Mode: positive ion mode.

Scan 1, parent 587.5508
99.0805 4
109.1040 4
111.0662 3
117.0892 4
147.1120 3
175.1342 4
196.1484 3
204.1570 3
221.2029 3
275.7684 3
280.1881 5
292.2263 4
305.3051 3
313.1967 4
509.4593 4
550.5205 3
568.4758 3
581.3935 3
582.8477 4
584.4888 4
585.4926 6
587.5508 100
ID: Tentative composition C36H72N2NaO2+. Another ion of the same compound would help confirm this. tR 9.2 min.

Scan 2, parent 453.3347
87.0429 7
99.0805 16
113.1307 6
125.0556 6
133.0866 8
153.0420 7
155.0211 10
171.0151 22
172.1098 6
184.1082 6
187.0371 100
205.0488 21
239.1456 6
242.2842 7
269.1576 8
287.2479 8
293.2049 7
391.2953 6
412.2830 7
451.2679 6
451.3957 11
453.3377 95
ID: Tentative composition C30H45O3+. This scan alone may not settle the call. tR 9.2 min.

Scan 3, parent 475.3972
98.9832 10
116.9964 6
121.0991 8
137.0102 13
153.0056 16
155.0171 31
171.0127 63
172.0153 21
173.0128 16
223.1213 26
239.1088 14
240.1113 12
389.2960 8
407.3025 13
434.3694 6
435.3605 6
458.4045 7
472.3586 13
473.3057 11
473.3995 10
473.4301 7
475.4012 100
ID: Unassigned. tR 8.9 min.

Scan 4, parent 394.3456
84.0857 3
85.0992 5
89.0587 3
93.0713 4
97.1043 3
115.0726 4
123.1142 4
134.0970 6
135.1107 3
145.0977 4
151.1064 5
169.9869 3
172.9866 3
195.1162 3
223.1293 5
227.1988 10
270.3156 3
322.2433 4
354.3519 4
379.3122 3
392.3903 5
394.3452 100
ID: Ion formula C28H44N+; adduct and structure open. This scan alone may not settle the call. tR 9.0 min.

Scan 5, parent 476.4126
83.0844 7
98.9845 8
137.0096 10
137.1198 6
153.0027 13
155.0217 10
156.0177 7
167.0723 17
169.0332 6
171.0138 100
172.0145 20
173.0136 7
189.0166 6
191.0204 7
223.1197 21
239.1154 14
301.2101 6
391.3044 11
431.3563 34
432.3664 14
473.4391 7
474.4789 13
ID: Tentative composition C30H54NO3+. This scan alone may not settle the call. tR 9.2 min.

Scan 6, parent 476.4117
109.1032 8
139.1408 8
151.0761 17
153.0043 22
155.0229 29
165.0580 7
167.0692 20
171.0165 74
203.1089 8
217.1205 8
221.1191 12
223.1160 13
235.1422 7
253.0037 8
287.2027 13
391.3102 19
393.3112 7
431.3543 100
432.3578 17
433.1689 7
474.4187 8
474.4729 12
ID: Tentative composition C30H54NO3+. This scan alone may not settle the call. tR 9.2 min.

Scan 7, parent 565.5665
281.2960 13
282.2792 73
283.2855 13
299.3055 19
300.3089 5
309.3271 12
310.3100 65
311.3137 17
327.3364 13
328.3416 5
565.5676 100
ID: [M+H]+ of C36H72N2O2; probably N-[2-(hexadecanoylamino)ethyl]octadecanamide, CCCCCCCCCCCCCCCCCC(=O)NCCNC(=O)CCCCCCCCCCCCCCC or a near isomer. Likely class: Fatty Acyls. tR 9.1 min.
Possible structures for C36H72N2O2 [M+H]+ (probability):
- N-[2-(hexadecanoylamino)ethyl]octadecanamide, CCCCCCCCCCCCCCCCCC(=O)NCCNC(=O)CCCCCCCCCCCCCCC (0.73)
- not listed (0.27)
Peaks:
- 281.2960: C18H37N2+
- 282.2792: C18H36NO+
- 299.3055: C18H39N2O+
- 309.3271: C20H41N2+
- 310.3100: C20H40NO+
- 327.3364: C20H43N2O+
- 565.5676: C36H73N2O2+ precursor

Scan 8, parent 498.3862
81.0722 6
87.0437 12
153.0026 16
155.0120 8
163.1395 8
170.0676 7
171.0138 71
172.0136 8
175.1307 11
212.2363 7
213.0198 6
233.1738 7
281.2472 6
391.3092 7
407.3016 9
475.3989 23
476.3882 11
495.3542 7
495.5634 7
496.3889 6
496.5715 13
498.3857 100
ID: Low-mass fragments fit 87.0437 C4H7O2+. tR 8.8 min.

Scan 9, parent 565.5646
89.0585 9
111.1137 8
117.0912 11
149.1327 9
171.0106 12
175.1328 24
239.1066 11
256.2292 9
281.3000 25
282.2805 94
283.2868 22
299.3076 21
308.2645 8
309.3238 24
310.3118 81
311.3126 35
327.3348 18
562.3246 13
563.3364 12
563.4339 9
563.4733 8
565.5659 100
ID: Tentative composition C36H73N2O2+. This scan alone may not settle the call. tR 9.0 min.

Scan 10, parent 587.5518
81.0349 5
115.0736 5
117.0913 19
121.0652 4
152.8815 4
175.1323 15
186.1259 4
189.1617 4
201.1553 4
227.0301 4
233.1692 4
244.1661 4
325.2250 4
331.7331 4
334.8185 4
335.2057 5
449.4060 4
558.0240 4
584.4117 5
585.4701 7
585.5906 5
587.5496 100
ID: Tentative composition C36H72N2NaO2+. Another ion of the same compound would help confirm this. tR 9.0 min.

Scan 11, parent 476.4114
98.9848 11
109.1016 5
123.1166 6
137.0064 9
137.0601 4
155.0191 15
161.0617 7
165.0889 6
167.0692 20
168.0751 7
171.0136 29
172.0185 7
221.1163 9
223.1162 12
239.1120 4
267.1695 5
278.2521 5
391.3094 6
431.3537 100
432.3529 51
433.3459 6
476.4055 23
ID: Tentative composition C30H54NO3+. This scan alone may not settle the call. tR 9.2 min.
Peaks:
- 109.1016: C8H13+
- 123.1166: C9H15+
- 137.0601: C8H9O2+
- 167.0692: C9H11O3+
- 221.1163: C13H17O3+
- 431.3537: C28H47O3+
- 476.4055: C30H54NO3+ precursor

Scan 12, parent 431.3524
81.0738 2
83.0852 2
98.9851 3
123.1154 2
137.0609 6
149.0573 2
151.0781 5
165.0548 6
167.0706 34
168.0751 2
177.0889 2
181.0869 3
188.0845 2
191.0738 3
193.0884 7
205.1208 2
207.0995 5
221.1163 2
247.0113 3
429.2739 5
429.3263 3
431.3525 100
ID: Ion formula C28H47O3+; adduct and structure open. Likely class: Prenol lipids. This scan alone may not settle the call. tR 9.2 min.
Peaks:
- 83.0852: C6H11+
- 165.0548: C9H9O3+
- 167.0706: C9H11O3+
- 205.1208: C13H17O2+
- 221.1163: C13H17O3+
- 431.3525: C28H47O3+ precursor

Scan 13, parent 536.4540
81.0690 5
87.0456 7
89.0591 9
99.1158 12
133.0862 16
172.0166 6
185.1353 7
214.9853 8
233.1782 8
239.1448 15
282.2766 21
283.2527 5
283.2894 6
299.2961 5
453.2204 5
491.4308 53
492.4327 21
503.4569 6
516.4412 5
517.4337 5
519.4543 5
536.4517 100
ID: Precursor loses CH3NO to 491.4308. Low-mass fragments fit 133.0862 C6H13O3+, 99.1158 C7H15+, 89.0591 C4H9O2+, 81.0690 C6H9+. Often a marker: 133.0862 (polyethylene glycol unit), 89.0591 (polyethylene glycol unit); isomers are possible. tR 8.7 min.

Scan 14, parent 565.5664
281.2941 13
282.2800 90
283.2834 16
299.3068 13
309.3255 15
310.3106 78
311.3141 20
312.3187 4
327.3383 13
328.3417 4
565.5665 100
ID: [M+H]+ of C36H72N2O2; probably N-[2-(hexadecanoylamino)ethyl]octadecanamide, CCCCCCCCCCCCCCCCCC(=O)NCCNC(=O)CCCCCCCCCCCCCCC or a near isomer. Likely class: Fatty Acyls. tR 9.1 min.
Possible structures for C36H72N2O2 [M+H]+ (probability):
- N-[2-(hexadecanoylamino)ethyl]octadecanamide, CCCCCCCCCCCCCCCCCC(=O)NCCNC(=O)CCCCCCCCCCCCCCC (0.73)
- not listed (0.27)
Peaks:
- 281.2941: C18H37N2+
- 282.2800: C18H36NO+
- 299.3068: C18H39N2O+
- 309.3255: C20H41N2+
- 310.3106: C20H40NO+
- 327.3383: C20H43N2O+
- 565.5665: C36H73N2O2+ precursor

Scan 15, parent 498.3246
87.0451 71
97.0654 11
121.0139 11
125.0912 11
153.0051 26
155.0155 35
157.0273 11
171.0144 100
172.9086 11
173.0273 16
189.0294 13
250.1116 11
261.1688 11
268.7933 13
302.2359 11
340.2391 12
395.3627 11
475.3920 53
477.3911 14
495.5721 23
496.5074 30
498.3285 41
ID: Tentative composition C27H48NO5S+. tR 9.4 min.

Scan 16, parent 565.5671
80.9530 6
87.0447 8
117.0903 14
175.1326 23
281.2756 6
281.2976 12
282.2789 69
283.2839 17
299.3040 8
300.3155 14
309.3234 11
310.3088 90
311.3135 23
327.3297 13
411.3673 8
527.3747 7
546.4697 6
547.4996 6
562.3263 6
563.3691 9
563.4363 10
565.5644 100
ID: Tentative composition C36H73N2O2+. tR 9.0 min.
Possible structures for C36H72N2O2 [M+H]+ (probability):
- N-[2-(hexadecanoylamino)ethyl]octadecanamide, CCCCCCCCCCCCCCCCCC(=O)NCCNC(=O)CCCCCCCCCCCCCCC (0.20)
- N-[4-(hexadecanoylamino)butyl]hexadecanamide, CCCCCCCCCCCCCCCC(=O)NCCCCNC(=O)CCCCCCCCCCCCCCC (0.10)
- not listed (0.70)
Peaks:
- 87.0447: C4H7O2+
- 117.0903: C6H13O2+
- 282.2789: C18H36NO+
- 299.3040: C18H39N2O+
- 310.3088: C20H40NO+
- 565.5644: C36H73N2O2+ precursor

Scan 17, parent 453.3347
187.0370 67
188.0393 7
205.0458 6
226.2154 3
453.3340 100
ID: Ion formula C30H45O3+; adduct and structure open. This scan alone may not settle the call. tR 9.2 min.

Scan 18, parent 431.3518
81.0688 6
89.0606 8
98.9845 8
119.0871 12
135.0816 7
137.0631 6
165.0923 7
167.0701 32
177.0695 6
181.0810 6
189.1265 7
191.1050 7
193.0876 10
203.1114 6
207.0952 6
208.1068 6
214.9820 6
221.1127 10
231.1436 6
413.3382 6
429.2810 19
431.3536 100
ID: Tentative composition C28H47O3+. tR 9.2 min.

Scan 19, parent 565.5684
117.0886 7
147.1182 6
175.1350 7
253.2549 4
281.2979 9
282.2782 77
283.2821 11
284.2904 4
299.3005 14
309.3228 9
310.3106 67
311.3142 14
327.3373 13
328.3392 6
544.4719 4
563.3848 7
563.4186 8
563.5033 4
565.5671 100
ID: Tentative composition C36H73N2O2+. This scan alone may not settle the call. tR 9.0 min.
Possible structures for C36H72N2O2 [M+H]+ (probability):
- N-[2-(hexadecanoylamino)ethyl]octadecanamide, CCCCCCCCCCCCCCCCCC(=O)NCCNC(=O)CCCCCCCCCCCCCCC (0.22)
- N-[4-(hexadecanoylamino)butyl]hexadecanamide, CCCCCCCCCCCCCCCC(=O)NCCCCNC(=O)CCCCCCCCCCCCCCC (0.09)
- not listed (0.69)
Peaks:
- 282.2782: C18H36NO+
- 310.3106: C20H40NO+
- 327.3373: C20H43N2O+
- 565.5671: C36H73N2O2+ precursor

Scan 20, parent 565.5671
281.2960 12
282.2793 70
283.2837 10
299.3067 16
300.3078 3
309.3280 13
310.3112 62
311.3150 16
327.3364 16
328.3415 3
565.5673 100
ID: [M+H]+ of C36H72N2O2; probably N-[2-(hexadecanoylamino)ethyl]octadecanamide, CCCCCCCCCCCCCCCCCC(=O)NCCNC(=O)CCCCCCCCCCCCCCC or a near isomer. Likely class: Fatty Acyls. tR 9.1 min.
Possible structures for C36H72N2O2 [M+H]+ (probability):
- N-[2-(hexadecanoylamino)ethyl]octadecanamide, CCCCCCCCCCCCCCCCCC(=O)NCCNC(=O)CCCCCCCCCCCCCCC (0.73)
- not listed (0.27)
Peaks:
- 281.2960: C18H37N2+
- 282.2793: C18H36NO+
- 299.3067: C18H39N2O+
- 310.3112: C20H40NO+
- 327.3364: C20H43N2O+
- 565.5673: C36H73N2O2+ precursor

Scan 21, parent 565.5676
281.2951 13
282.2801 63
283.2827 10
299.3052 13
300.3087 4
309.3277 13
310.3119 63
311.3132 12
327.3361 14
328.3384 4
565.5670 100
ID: [M+H]+ of C36H72N2O2; probably N-[2-(hexadecanoylamino)ethyl]octadecanamide, CCCCCCCCCCCCCCCCCC(=O)NCCNC(=O)CCCCCCCCCCCCCCC or a near isomer. Likely class: Fatty Acyls. This scan alone may not settle the call. tR 9.1 min.
Possible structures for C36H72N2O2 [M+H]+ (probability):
- N-[2-(hexadecanoylamino)ethyl]octadecanamide, CCCCCCCCCCCCCCCCCC(=O)NCCNC(=O)CCCCCCCCCCCCCCC (0.74)
- not listed (0.26)
Peaks:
- 281.2951: C18H37N2+
- 282.2801: C18H36NO+
- 299.3052: C18H39N2O+
- 309.3277: C20H41N2+
- 327.3361: C20H43N2O+
- 565.5670: C36H73N2O2+ precursor

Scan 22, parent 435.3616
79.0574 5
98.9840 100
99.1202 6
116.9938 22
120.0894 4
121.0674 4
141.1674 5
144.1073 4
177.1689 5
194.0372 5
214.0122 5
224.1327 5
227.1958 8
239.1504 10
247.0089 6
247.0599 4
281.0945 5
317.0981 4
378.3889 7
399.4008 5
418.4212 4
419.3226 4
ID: Tentatively Tris(2-ethylhexyl)phosphate, CCCCC(CC)COP(=O)(OCC(CC)CCCC)OCC(CC)CCCC or a related isomer (C24H51O4P, [M+H]+). Likely class: Organic phosphoric acids and derivatives. This scan alone may not settle the call. tR 9.0 min.
Possible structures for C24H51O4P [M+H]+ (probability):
- Tris(2-ethylhexyl)phosphate, CCCCC(CC)COP(=O)(OCC(CC)CCCC)OCC(CC)CCCC (0.35)
- trioctyl phosphate, CCCCCCCCOP(=O)(OCCCCCCCC)OCCCCCCCC (0.04)
- didodecyl hydrogen phosphate, CCCCCCCCCCCCOP(=O)(O)OCCCCCCCCCCCC (0.04)
- not listed (0.57)
Peaks:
- 98.9840: H4O4P+

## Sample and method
Acquired on: maXis
Study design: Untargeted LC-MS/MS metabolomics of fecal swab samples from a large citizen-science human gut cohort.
Run type: blank
Dataset: AmericanGut3K dataset
MassIVE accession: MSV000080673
